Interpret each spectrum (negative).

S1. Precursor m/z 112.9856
68.9958=1000 [CF3- (CO2 lost)]
85.0295=25
112.9857=301 [precursor]
-> Tentatively Trifluoroacetic acid, O=C(O)C(F)(F)F (C2HF3O2, [M-H]-). Class: Carboxylic acids and derivatives. Retention 227 s. Collision energy 33.
Chance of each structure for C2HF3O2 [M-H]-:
- Trifluoroacetic acid, O=C(O)C(F)(F)F, p=0.54
- other, p=0.46

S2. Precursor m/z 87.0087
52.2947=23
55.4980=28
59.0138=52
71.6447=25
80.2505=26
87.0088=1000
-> Ion formula C3H3O3-; adduct and structure open. This scan alone may not settle the call. Retention 224 s. Collision energy 33.

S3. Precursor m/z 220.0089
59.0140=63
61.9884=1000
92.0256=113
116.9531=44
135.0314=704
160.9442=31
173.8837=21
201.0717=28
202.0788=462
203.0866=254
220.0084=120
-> Low-mass fragments fit 59.0140 C2H3O2-. No confident formula. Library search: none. Retention 228 s. Collision energy 33.

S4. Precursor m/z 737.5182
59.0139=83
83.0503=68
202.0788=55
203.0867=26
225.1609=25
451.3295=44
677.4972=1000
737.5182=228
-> Neutral losses: C2H4O2 to 677.4972. Low-mass fragments fit 83.0503 C5H7O-, 59.0139 C2H3O2-. No confident formula. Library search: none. Retention 224 s. Collision energy 33.

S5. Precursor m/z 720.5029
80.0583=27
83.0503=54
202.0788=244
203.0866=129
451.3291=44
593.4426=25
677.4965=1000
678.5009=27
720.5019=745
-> Neutral losses: HNCO to 677.4965. Low-mass fragments fit 83.0503 C5H7O-. No confident formula. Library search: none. Retention 225 s. Collision energy 33.

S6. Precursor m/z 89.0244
59.0137=56 [C2H3O2- (CH2O lost)]
71.0136=60 [C3H3O2- (H2O lost)]
76.9656=41
89.0244=1000 [precursor]
-> Likely formula C3H6O3 ([M-H]-, ion C3H5O3-). Retention 229 s. Collision energy 33.
Chance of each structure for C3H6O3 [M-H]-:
- 2-(hydroxymethyl)oxiran-2-ol, OCC1(O)CO1, p=0.28
- Glyceraldehyde, O=CC(O)CO, p=0.13
- 3-(hydroxymethyl)oxiran-2-ol, OCC1OC1O, p=0.12
- other, p=0.47

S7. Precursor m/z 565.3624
78.9591=62 [O3P-]
152.9956=12
168.0435=14
202.0788=191
203.0865=103
224.0693=50 [C7H15NO5P-]
283.2642=514 [C18H35O2-]
508.3405=575 [C25H51NO7P- (C2H3NO lost)]
565.3619=1000 [precursor]
-> Likely formula C27H55N2O8P ([M-H]-, ion C27H54N2O8P-). This scan alone may not settle the call. Retention 230 s. Collision energy 33.
Chance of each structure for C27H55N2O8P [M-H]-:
- CCCCCCCCCCCCCCCCCC(=O)OCC(COP(=O)([O-])OCC[N+](C)(C)C)OC(N)=O (in silico), p=0.12
- other, p=0.88

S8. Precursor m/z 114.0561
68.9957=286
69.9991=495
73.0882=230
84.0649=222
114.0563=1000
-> Tentative composition C5H8NO2-. Retention 226 s. Collision energy 33.

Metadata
Instrument: Thermo Orbitrap Exploris 120
Sample: run type: pooled QC; chromatography: HILIC; ACQUITY UPLC BEH Amide (150 x 2.1 mm, 1.7 μm); material: Colon
Title: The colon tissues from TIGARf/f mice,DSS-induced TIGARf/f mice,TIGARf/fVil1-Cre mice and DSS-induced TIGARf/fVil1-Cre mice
